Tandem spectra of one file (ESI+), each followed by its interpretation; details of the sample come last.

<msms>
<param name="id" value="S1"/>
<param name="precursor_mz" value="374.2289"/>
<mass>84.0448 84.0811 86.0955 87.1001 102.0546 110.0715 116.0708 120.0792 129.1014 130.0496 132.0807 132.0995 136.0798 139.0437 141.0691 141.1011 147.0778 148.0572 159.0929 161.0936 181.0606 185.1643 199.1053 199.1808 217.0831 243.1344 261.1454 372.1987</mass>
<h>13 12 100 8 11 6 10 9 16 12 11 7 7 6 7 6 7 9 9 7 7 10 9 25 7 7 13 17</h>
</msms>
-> Likely formula C17H31N3O6 ([M+H]+, ion C17H32N3O6+). Estimated probability 0.76. RT 1.3 min.
Structure candidates for C17H31N3O6 [M+H]+, most likely first: Leu-Leu-Glu, CC(C)CC(N)C(=O)NC(CC(C)C)C(=O)NC(CCC(=O)O)C(=O)O (0.21) | Ile-Ile-Glu, CCC(C)C(N)C(=O)NC(C(=O)NC(CCC(=O)O)C(=O)O)C(C)CC (0.10) | Leu-Glu-Ile, CCC(C)C(NC(=O)C(CCC(=O)O)NC(=O)C(N)CC(C)C)C(=O)O (0.07) | Leu-Ile-Glu, CCC(C)C(NC(=O)C(N)CC(C)C)C(=O)NC(CCC(=O)O)C(=O)O (0.06) | Ile-Leu-Glu, CCC(C)C(N)C(=O)NC(CC(C)C)C(=O)NC(CCC(=O)O)C(=O)O (0.06) | other (0.50)
Peak assignments: m/z 84.0448 C4H6NO+ | m/z 84.0811 C5H10N+ | m/z 86.0955 C5H12N+ | m/z 102.0546 C4H8NO2+ | m/z 110.0715 C5H8N3+ | m/z 116.0708 C5H10NO2+ | m/z 129.1014 C6H13N2O+ | m/z 130.0496 C5H8NO3+ | m/z 132.0807 C9H10N+ | m/z 141.0691 C11H9+ | m/z 141.1011 C7H13N2O+ | m/z 181.0606 C8H9N2O3+ (C9H23NO3 lost) | m/z 185.1643 C10H21N2O+ (C7H11NO5 lost) | m/z 261.1454 C14H19N3O2+•

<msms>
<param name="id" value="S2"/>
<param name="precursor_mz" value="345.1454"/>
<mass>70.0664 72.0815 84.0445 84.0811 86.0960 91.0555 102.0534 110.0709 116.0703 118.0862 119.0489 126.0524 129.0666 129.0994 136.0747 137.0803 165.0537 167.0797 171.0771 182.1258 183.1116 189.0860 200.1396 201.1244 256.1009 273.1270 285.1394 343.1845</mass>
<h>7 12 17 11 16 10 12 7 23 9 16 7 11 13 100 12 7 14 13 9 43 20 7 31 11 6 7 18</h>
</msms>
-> Tentatively Tyr-Tyr, NC(Cc1ccc(O)cc1)C(=O)NC(Cc1ccc(O)cc1)C(=O)O or a related isomer (C18H20N2O5, [M+H]+). Likely class: Carboxylic acids and derivatives. Estimated probability 0.60. RT 0.9 min.
Structure candidates for C18H20N2O5 [M+H]+, most likely first: Tyr-Tyr, NC(Cc1ccc(O)cc1)C(=O)NC(Cc1ccc(O)cc1)C(=O)O (0.16) | other (0.84)
Peak assignments: m/z 84.0445 C4H6NO+ | m/z 84.0811 C5H10N+ | m/z 86.0960 C5H12N+ | m/z 116.0703 C5H10NO2+ | m/z 118.0862 C5H12NO2+ | m/z 119.0489 C8H7O+ | m/z 136.0747 C8H10NO+ | m/z 165.0537 C9H9O3+ (C9H12N2O2 lost) | m/z 183.1116 C9H15N2O2+ (C9H6O3 lost) | m/z 189.0860 C7H13N2O4+ (C11H8O lost)

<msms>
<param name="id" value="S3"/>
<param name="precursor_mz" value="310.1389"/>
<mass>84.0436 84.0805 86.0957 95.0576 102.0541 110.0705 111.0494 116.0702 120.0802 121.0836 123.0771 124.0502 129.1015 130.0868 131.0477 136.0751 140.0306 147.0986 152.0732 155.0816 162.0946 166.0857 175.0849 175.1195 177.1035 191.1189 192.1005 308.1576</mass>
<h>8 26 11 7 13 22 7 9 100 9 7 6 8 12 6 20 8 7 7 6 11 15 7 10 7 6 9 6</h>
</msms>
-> Best ion formula, uncertain: C14H20N3O5+. This scan alone may not settle the call. Estimated probability 0.77. RT 1.1 min.
Peak assignments: m/z 84.0436 C4H6NO+ | m/z 84.0805 C5H10N+ | m/z 86.0957 C5H12N+ | m/z 102.0541 C4H8NO2+ | m/z 110.0705 C5H8N3+ | m/z 116.0702 C5H10NO2+ (C9H10N2O3 lost) | m/z 124.0502 C5H6N3O+ (C9H14O4 lost) | m/z 129.1015 C6H13N2O+ (C8H7NO4 lost) | m/z 131.0477 C9H7O+ (C5H13N3O4 lost) | m/z 136.0751 C8H10NO+ (C6H10N2O4 lost) | m/z 155.0816 C7H11N2O2+ (C7H9NO3 lost) | m/z 166.0857 C9H12NO2+ (C5H8N2O3 lost) | m/z 175.0849 C10H11N2O+ (C4H9NO4 lost) | m/z 192.1005 C11H14NO2+ (C3H6N2O3 lost)

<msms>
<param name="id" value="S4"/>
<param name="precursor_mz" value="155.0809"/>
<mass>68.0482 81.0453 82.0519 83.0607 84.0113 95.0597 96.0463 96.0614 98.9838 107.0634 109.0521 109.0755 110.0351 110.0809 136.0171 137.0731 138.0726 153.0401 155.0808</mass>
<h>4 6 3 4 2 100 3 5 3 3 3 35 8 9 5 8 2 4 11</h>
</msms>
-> Likely formula C7H10N2O2 ([M+H]+, ion C7H11N2O2+). Estimated probability 0.84. RT 0.3 min.
Structure candidates for C7H10N2O2 [M+H]+, most likely first: 3-(3-methylimidazol-4-yl)propanoic acid, Cn1cncc1CCC(=O)O (0.15) | other (0.85)
Peak assignments: m/z 68.0482 C4H6N+ (C3H5NO2 lost) | m/z 81.0453 C4H5N2+ (C3H6O2 lost) | m/z 83.0607 C4H7N2+ (C3H4O2 lost) | m/z 95.0597 C5H7N2+ (C2H4O2 lost) | m/z 109.0755 C6H9N2+ (CH2O2 lost) | m/z 155.0808 C7H11N2O2+ precursor

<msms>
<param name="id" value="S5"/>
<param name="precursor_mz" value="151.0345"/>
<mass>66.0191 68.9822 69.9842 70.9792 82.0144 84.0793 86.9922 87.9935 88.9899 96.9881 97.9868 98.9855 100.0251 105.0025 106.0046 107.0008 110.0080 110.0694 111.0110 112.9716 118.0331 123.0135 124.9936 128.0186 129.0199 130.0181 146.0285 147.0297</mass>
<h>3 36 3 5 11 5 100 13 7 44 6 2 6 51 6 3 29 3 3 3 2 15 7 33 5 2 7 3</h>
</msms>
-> Reads as magnesium adduct ion (MgC5H7N2O2+). Estimated probability 0.53. RT 0.2 min.

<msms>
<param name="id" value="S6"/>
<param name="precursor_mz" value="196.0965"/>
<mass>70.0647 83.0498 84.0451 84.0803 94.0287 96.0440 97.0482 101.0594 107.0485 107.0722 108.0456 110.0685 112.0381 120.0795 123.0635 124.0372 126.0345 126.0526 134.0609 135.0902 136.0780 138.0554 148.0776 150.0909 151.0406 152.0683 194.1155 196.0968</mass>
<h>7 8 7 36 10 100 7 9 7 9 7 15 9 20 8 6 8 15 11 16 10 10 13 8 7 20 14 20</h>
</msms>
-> Likely formula C10H13NO3 ([M+H]+, ion C10H14NO3+). This scan alone may not settle the call. Estimated probability 0.72. RT 0.4 min.
Peak assignments: m/z 70.0647 C4H8N+ (C6H6O3 lost) | m/z 84.0803 C5H10N+ (C5H4O3 lost) | m/z 94.0287 C5H4NO+ (C5H10O2 lost) | m/z 96.0440 C5H6NO+ (C5H8O2 lost) | m/z 101.0594 C5H9O2+ (C5H5NO lost) | m/z 107.0485 C7H7O+ (C3H7NO2 lost) | m/z 112.0381 C5H6NO2+ (C5H8O lost) | m/z 150.0909 C9H12NO+ (CH2O2 lost) | m/z 196.0968 C10H14NO3+ precursor

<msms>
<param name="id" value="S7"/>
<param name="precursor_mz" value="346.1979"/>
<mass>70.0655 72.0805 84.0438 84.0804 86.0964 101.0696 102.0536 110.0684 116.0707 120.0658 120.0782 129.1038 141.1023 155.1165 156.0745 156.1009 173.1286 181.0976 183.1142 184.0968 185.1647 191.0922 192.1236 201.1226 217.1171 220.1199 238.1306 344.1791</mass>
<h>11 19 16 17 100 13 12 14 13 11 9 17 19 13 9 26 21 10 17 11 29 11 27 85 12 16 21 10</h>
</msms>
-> Best ion formula, uncertain: C15H28N3O6+. This scan alone may not settle the call. Estimated probability 0.78. RT 0.6 min.
Structure candidates for C15H27N3O6 [M+H]+, most likely first: Leu-Asp-Val, CC(C)CC(N)C(=O)NC(CC(=O)O)C(=O)NC(C(=O)O)C(C)C (0.11) | Asp-Ile-Val, CCC(C)C(NC(=O)C(N)CC(=O)O)C(=O)NC(C(=O)O)C(C)C (0.09) | Asp-Leu-Val, CC(C)CC(NC(=O)C(N)CC(=O)O)C(=O)NC(C(=O)O)C(C)C (0.04) | Leu-Val-Asp, CC(C)CC(N)C(=O)NC(C(=O)NC(CC(=O)O)C(=O)O)C(C)C (0.04) | other (0.72)
Peak assignments: m/z 70.0655 C4H8N+ | m/z 72.0805 C4H10N+ | m/z 84.0438 C4H6NO+ | m/z 84.0804 C5H10N+ | m/z 86.0964 C5H12N+ | m/z 101.0696 C4H9N2O+ | m/z 102.0536 C4H8NO2+ | m/z 116.0707 C5H10NO2+ | m/z 141.1023 C7H13N2O+ | m/z 155.1165 C8H15N2O+ (C7H13NO5 lost) | m/z 156.1009 C8H14NO2+ (C7H14N2O4 lost) | m/z 173.1286 C8H17N2O2+ (C7H11NO4 lost) | m/z 184.0968 C9H14NO3+ (C6H14N2O3 lost) | m/z 185.1647 C10H21N2O+ (C5H7NO5 lost) | m/z 201.1226 C9H17N2O3+ (C6H11NO3 lost) | m/z 217.1171 C9H17N2O4+ (C6H11NO2 lost) | m/z 220.1199 C12H16N2O2+• | m/z 238.1306 C12H18N2O3+•

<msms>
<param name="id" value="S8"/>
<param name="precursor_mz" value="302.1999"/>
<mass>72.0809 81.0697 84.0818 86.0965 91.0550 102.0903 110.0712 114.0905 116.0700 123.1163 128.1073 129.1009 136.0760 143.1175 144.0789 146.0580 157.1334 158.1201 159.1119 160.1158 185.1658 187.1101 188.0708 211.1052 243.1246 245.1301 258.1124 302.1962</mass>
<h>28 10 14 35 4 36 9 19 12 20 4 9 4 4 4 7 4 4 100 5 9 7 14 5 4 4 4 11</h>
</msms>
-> Small ions: 123.1163 C9H15+, 86.0965 C5H12N+, 81.0697 C6H9+, 72.0809 C4H10N+. Formula candidates: C14H29N3O2P+ (79% of fragment height). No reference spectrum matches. RT 0.8 min.

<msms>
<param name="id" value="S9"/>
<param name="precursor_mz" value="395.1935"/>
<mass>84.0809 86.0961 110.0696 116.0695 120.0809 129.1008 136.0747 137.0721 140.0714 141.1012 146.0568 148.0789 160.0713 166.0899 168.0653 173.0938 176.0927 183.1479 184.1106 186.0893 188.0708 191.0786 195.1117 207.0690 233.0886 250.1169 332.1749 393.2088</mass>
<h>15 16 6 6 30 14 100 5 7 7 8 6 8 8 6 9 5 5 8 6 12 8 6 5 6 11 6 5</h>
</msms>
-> Small ions: 168.0653 C8H10NO3+, 116.0695 C5H10NO2+, 86.0961 C5H12N+, 84.0809 C5H10N+. Formula: undetermined. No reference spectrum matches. RT 1.3 min.

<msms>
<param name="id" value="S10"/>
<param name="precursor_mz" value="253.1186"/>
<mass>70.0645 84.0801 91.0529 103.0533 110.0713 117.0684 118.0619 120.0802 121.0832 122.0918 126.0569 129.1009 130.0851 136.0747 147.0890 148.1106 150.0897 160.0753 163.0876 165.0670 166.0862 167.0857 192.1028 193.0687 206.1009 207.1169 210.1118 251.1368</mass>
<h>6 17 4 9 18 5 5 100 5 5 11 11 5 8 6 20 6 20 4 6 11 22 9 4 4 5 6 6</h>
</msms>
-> Tentatively Ser-phe, NC(CO)C(=O)NC(Cc1ccccc1)C(=O)O or a related isomer (C12H16N2O4, [M+H]+). Likely class: Carboxylic acids and derivatives. Estimated probability 0.60. RT 0.8 min.
Structure candidates for C12H16N2O4 [M+H]+, most likely first: Ser-phe, NC(CO)C(=O)NC(Cc1ccccc1)C(=O)O (0.10) | H-Phe-Ser-OH, NC(Cc1ccccc1)C(=O)NC(CO)C(=O)O (0.04) | other (0.86)
Peak assignments: m/z 70.0645 C4H8N+ (C8H9NO4 lost) | m/z 84.0801 C5H10N+ (C7H7NO4 lost) | m/z 91.0529 C7H7+ (C5H10N2O4 lost) | m/z 103.0533 C8H7+ (C4H10N2O4 lost) | m/z 129.1009 C6H13N2O+ (C6H4O3 lost) | m/z 130.0851 C6H12NO2+ (C6H5NO2 lost) | m/z 136.0747 C8H10NO+ (C4H7NO3 lost) | m/z 148.1106 C10H14N+ (C2H3NO4 lost) | m/z 150.0897 C9H12NO+ (C3H5NO3 lost) | m/z 160.0753 C10H10NO+ (C2H7NO3 lost) | m/z 166.0862 C9H12NO2+ (C3H5NO2 lost) | m/z 210.1118 C11H16NO3+ (HNCO lost)

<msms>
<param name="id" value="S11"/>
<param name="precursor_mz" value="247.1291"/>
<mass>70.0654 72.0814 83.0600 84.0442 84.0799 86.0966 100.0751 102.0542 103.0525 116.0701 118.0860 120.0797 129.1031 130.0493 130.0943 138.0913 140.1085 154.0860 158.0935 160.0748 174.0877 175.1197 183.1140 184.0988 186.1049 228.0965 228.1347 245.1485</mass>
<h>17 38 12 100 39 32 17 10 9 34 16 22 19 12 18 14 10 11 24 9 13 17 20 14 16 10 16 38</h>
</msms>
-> Best ion formula, uncertain: C10H19N2O5+. Likely class: Carboxylic acids and derivatives. Estimated probability 0.89. RT 0.4 min.
Structure candidates for C10H18N2O5 [M+H]+, most likely first: gamma-glutamylvaline, CC(C)C(NC(=O)CCC(N)C(=O)O)C(=O)O (0.23) | 2-amino-5-[[(1S)-1-carboxybutyl]amino]-5-oxopentanoic acid, CCCC(NC(=O)CCC(N)C(=O)O)C(=O)O (0.07) | 4-amino-5-[[(1S)-1-carboxybutyl]amino]-5-oxopentanoic acid, CCCC(NC(=O)C(N)CCC(=O)O)C(=O)O (0.05) | H-glu-val-oh, CC(C)C(NC(=O)C(N)CCC(=O)O)C(=O)O (0.04) | other (0.61)
Peak assignments: m/z 70.0654 C4H8N+ (C6H11NO5 lost) | m/z 72.0814 C4H10N+ (C6H9NO5 lost) | m/z 83.0600 C4H7N2+ (C6H12O5 lost) | m/z 84.0442 C4H6NO+ (C6H13NO4 lost) | m/z 84.0799 C5H10N+ (C5H9NO5 lost) | m/z 86.0966 C5H12N+ (C5H7NO5 lost) | m/z 100.0751 C5H10NO+ (C5H9NO4 lost) | m/z 102.0542 C4H8NO2+ (C6H11NO3 lost) | m/z 116.0701 C5H10NO2+ (C5H9NO3 lost) | m/z 118.0860 C5H12NO2+ (C5H7NO3 lost) | m/z 130.0493 C5H8NO3+ (C5H11NO2 lost) | m/z 138.0913 C8H12NO+ (C2H7NO4 lost) | m/z 154.0860 C8H12NO2+ (C2H7NO3 lost)

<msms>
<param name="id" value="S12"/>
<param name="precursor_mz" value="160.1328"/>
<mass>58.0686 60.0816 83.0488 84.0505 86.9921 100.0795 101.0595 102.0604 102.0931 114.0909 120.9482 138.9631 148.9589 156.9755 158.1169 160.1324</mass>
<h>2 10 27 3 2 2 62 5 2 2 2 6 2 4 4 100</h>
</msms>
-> Composition C8H18NO2+; not identified further. This scan alone may not settle the call. Estimated probability 0.97. RT 0.2 min.
Peak assignments: m/z 83.0488 C5H7O+ (C3H11NO lost) | m/z 101.0595 C5H9O2+ (C3H9N lost) | m/z 160.1324 C8H18NO2+ precursor

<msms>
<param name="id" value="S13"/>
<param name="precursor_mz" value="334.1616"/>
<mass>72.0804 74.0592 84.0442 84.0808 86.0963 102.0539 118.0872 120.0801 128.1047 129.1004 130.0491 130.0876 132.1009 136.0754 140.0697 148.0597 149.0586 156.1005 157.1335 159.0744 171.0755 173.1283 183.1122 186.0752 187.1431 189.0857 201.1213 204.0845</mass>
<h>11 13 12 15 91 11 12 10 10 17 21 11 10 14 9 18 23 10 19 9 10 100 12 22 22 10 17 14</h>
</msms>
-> Small ions: 171.0755 C7H11N2O3+, 157.1335 C8H17N2O+, 136.0754 C8H10NO+, 130.0491 C5H8NO3+, 102.0539 C4H8NO2+, 86.0963 C5H12N+, 84.0808 C5H10N+, 84.0442 C4H6NO+, 74.0592 C3H8NO+, 72.0804 C4H10N+. Formula candidates: C13H24N3O7+ (79% of fragment height). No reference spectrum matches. RT 0.4 min.

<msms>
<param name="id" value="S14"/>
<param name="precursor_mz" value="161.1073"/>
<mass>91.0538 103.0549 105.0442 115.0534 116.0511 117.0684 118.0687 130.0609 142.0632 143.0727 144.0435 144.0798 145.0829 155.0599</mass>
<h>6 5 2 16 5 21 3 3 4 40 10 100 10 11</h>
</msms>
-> [M+H]+ of C10H12N2, probably Tryptamine, NCCc1c[nH]c2ccccc12. Likely class: Indoles and derivatives. Estimated probability 0.83. RT 1.1 min.
Structure candidates for C10H12N2 [M+H]+, most likely first: Tryptamine, NCCc1c[nH]c2ccccc12 (0.83) | other (0.17)
Peak assignments: m/z 91.0538 C7H7+ (C3H6N2 lost) | m/z 115.0534 C9H7+ (CH6N2 lost) | m/z 117.0684 C9H9+ (CH4N2 lost) | m/z 143.0727 C10H9N+• | m/z 144.0798 C10H10N+ (NH3 lost)

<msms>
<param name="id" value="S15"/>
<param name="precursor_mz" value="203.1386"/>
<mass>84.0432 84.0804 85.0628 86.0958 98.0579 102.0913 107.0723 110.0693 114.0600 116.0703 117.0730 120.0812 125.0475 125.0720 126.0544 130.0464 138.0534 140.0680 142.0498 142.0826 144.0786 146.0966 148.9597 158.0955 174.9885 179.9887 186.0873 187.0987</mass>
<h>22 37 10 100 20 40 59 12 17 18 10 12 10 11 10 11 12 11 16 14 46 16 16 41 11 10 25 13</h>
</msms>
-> Best ion formula, uncertain: C9H19N2O3+. This scan alone may not settle the call. RT 0.4 min.

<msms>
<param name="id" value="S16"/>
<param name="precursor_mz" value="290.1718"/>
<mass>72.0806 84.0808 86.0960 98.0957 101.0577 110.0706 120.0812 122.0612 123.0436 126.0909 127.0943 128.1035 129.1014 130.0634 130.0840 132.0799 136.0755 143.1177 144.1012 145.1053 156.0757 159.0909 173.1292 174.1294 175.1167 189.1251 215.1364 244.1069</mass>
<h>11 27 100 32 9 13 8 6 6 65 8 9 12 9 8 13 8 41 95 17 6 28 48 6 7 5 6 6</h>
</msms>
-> Likely formula C12H23N3O5 ([M+H]+, ion C12H24N3O5+). Estimated probability 0.90. RT 0.6 min.
Peak assignments: m/z 72.0806 C4H10N+ | m/z 84.0808 C5H10N+ | m/z 86.0960 C5H12N+ | m/z 98.0957 C6H12N+ (C6H12N2O5 lost) | m/z 110.0706 C5H8N3+ (C7H16O5 lost) | m/z 123.0436 C7H7O2+ (C5H17N3O3 lost) | m/z 126.0909 C7H12NO+ (C5H12N2O4 lost) | m/z 129.1014 C6H13N2O+ (C6H11NO4 lost) | m/z 132.0799 C9H10N+ (C3H14N2O5 lost) | m/z 136.0755 C8H10NO+ (C4H14N2O4 lost) | m/z 143.1177 C7H15N2O+ (C5H9NO4 lost) | m/z 144.1012 C7H14NO2+ (C5H10N2O3 lost) | m/z 156.0757 C6H10N3O2+ (C6H14O3 lost) | m/z 159.0909 C10H11N2+ (C2H13NO5 lost)

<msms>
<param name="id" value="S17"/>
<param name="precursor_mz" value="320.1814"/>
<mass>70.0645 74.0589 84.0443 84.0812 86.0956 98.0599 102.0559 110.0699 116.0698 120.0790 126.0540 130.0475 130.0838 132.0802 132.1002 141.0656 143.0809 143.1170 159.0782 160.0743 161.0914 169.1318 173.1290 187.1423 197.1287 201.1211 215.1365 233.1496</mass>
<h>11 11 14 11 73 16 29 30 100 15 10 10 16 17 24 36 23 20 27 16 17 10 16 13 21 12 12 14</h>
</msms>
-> Likely formula C13H25N3O6 ([M+H]+, ion C13H26N3O6+). Estimated probability 0.89. RT 0.7 min.
Structure candidates for C13H25N3O6 [M+H]+, most likely first: Ser-Thr-Ile, CCC(C)C(NC(=O)C(NC(=O)C(N)CO)C(C)O)C(=O)O (0.08) | Ser-Thr-Leu, CC(C)CC(NC(=O)C(NC(=O)C(N)CO)C(C)O)C(=O)O (0.03) | other (0.89)
Peak assignments: m/z 70.0645 C4H8N+ | m/z 74.0589 C3H8NO+ | m/z 84.0443 C4H6NO+ | m/z 84.0812 C5H10N+ | m/z 86.0956 C5H12N+ | m/z 98.0599 C5H8NO+ | m/z 110.0699 C5H8N3+ | m/z 116.0698 C5H10NO2+ | m/z 126.0540 C6H8NO2+ (C7H18N2O4 lost) | m/z 132.0802 C9H10N+ (C4H16N2O6 lost) | m/z 141.0656 C6H9N2O2+ (C7H17NO4 lost) | m/z 143.0809 C6H11N2O2+ (C7H15NO4 lost) | m/z 143.1170 C7H15N2O+ (C6H11NO5 lost) | m/z 159.0782 C9H9N3+• | m/z 160.0743 C10H10NO+ (C3H16N2O5 lost) | m/z 161.0914 C6H13N2O3+ (C7H13NO3 lost) | m/z 187.1423 C9H19N2O2+ (C4H7NO4 lost) | m/z 197.1287 C10H17N2O2+ (C3H9NO4 lost) | m/z 233.1496 C10H21N2O4+ (C3H5NO2 lost)

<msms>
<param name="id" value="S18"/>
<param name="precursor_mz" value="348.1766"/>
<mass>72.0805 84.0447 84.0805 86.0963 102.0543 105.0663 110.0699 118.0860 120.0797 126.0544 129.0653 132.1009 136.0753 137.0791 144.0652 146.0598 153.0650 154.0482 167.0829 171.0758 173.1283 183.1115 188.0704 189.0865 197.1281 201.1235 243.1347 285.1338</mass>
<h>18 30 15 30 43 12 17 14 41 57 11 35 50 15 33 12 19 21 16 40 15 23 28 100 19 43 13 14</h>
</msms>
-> Tentatively Ser-Glu-Ile, CCC(C)C(NC(=O)C(CCC(=O)O)NC(=O)C(N)CO)C(=O)O or a related isomer (C14H25N3O7, [M+H]+). Estimated probability 0.51. RT 0.9 min.
Structure candidates for C14H25N3O7 [M+H]+, most likely first: Ser-Glu-Leu, CC(C)CC(NC(=O)C(CCC(=O)O)NC(=O)C(N)CO)C(=O)O (0.12) | Ser-Glu-Ile, CCC(C)C(NC(=O)C(CCC(=O)O)NC(=O)C(N)CO)C(=O)O (0.10) | other (0.78)
Peak assignments: m/z 72.0805 C4H10N+ | m/z 84.0447 C4H6NO+ | m/z 84.0805 C5H10N+ | m/z 86.0963 C5H12N+ | m/z 102.0543 C4H8NO2+ | m/z 105.0663 C3H9N2O2+ | m/z 110.0699 C5H8N3+ | m/z 118.0860 C5H12NO2+ | m/z 126.0544 C6H8NO2+ | m/z 129.0653 C5H9N2O2+ | m/z 132.1009 C6H14NO2+ | m/z 136.0753 C8H10NO+ | m/z 144.0652 C6H10NO3+ | m/z 146.0598 C9H8NO+ | m/z 153.0650 C7H9N2O2+ (C7H17NO5 lost) | m/z 154.0482 C7H8NO3+ (C7H18N2O4 lost) | m/z 171.0758 C7H11N2O3+ (C7H15NO4 lost) | m/z 173.1283 C8H17N2O2+ (C6H9NO5 lost) | m/z 183.1115 C9H15N2O2+ (C5H11NO5 lost) | m/z 188.0704 C11H10NO2+ (C3H16N2O5 lost) | m/z 189.0865 C7H13N2O4+ (C7H13NO3 lost) | m/z 197.1281 C10H17N2O2+ (C4H9NO5 lost) | m/z 201.1235 C9H17N2O3+ (C5H9NO4 lost)

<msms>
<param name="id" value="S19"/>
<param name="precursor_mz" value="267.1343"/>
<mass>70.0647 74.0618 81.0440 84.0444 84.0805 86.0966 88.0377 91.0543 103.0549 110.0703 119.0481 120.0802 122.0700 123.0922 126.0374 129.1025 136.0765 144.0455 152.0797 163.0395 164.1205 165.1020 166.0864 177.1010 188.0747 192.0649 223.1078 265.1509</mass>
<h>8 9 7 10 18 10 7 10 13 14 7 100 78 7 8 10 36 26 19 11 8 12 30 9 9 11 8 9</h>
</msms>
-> Tentatively H-Thr-Phe-OH, CC(O)C(N)C(=O)NC(Cc1ccccc1)C(=O)O or a related isomer (C13H18N2O4, [M+H]+). Estimated probability 0.66. RT 0.9 min.
Structure candidates for C13H18N2O4 [M+H]+, most likely first: H-Thr-Phe-OH, CC(O)C(N)C(=O)NC(Cc1ccccc1)C(=O)O (0.45) | other (0.55)
Peak assignments: m/z 70.0647 C4H8N+ (C9H11NO4 lost) | m/z 81.0440 C4H5N2+ (C9H14O4 lost) | m/z 84.0444 C4H6NO+ (C9H13NO3 lost) | m/z 84.0805 C5H10N+ (C8H9NO4 lost) | m/z 86.0966 C5H12N+ (C8H7NO4 lost) | m/z 91.0543 C7H7+ (C6H12N2O4 lost) | m/z 119.0481 C8H7O+ (C5H12N2O3 lost) | m/z 129.1025 C6H13N2O+ (C7H6O3 lost) | m/z 165.1020 C9H13N2O+ (C4H6O3 lost) | m/z 166.0864 C9H12NO2+ (C4H7NO2 lost) | m/z 177.1010 C10H13N2O+ (C3H6O3 lost) | m/z 192.0649 C10H10NO3+ (C3H9NO lost) | m/z 223.1078 C11H15N2O3+ (C2H4O lost)

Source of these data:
Organism or sample type: Homo sapiens
Acquired on: maXis
This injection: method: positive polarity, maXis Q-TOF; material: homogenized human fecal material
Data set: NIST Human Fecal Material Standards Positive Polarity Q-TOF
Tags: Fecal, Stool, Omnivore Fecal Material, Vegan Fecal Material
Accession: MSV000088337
